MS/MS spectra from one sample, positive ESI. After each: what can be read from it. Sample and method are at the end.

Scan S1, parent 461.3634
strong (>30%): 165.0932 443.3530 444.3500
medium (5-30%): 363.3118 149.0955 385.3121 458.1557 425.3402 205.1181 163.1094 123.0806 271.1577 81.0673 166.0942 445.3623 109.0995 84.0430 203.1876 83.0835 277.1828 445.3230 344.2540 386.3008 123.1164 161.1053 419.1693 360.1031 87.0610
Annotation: Tentative composition C29H49O4+. Much of the strong signal is not assigned to this ion. Eluted at 5.6 min.

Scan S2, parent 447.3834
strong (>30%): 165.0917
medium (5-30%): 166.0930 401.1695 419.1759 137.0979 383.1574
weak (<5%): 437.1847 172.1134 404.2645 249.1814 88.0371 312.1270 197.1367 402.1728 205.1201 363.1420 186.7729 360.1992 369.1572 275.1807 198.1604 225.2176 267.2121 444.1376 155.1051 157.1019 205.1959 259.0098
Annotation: Ion C29H51O3+, likely [M+H]+ of C29H50O3; structure open. Eluted at 5.7 min.

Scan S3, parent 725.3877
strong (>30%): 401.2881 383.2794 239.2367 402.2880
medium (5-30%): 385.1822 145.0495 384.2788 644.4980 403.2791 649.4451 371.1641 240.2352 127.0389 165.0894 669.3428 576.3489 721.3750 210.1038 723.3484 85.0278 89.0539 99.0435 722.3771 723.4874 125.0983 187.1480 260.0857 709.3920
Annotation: Fragments with one fitting formula: 127.0389 C6H7O3+, 85.0278 C4H5O2+. Eluted at 5.8 min.

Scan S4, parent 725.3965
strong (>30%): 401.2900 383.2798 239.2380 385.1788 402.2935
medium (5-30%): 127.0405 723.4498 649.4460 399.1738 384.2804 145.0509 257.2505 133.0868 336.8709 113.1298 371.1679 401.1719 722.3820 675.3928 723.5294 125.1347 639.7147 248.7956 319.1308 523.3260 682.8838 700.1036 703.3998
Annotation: Composition C34H61O16+; not identified further. Eluted at 5.8 min.

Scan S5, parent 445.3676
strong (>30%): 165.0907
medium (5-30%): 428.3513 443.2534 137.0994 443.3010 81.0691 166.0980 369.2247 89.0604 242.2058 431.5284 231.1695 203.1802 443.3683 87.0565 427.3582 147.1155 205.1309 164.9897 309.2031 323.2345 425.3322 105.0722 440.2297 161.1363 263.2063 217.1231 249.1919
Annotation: Tentative composition C29H49O3+. Class: Prenol lipids. Confidence 0.90. Eluted at 5.9 min.
Fragment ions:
  81.0691 = C6H9+
  147.1155 = C11H15+
  165.0907 = C10H13O2+
  166.0980 = C10H14O2+•

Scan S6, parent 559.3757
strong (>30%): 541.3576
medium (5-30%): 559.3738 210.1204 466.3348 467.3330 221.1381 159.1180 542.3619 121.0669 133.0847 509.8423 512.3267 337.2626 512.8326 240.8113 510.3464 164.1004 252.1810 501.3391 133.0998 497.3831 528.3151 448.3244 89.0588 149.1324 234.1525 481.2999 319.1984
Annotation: Tentative composition C32H51N2O6+. This scan alone may not settle the call. Eluted at 6.1 min.

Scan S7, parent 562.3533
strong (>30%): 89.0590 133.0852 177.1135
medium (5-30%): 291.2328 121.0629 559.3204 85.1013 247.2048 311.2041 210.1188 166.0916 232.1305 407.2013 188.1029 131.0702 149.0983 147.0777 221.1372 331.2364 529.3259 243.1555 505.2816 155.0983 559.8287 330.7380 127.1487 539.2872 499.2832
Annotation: Fragments with one fitting formula: 131.0702 C6H11O3+, 89.0590 C4H9O2+, 85.1013 C6H13+. Possible markers: 89.0590 (polyethylene glycol unit). Eluted at 6.4 min.

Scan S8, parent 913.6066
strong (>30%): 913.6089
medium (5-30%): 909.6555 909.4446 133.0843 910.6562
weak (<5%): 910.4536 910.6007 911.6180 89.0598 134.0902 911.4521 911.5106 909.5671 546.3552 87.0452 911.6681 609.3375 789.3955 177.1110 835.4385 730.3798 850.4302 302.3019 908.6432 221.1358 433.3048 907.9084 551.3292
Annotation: Tentative composition C44H90NaO17+. This ion alone may not settle the call. Eluted at 6.6 min.

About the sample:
Source: Homo sapiens
MS platform: maXis
Study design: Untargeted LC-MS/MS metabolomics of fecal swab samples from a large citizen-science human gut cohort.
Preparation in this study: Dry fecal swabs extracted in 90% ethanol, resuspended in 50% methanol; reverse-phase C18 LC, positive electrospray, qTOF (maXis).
Clinical group: unhealthy (not otherwise specified)
Extract: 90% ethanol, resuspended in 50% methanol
Material: feces
Dataset: AmericanGut3K dataset
MassIVE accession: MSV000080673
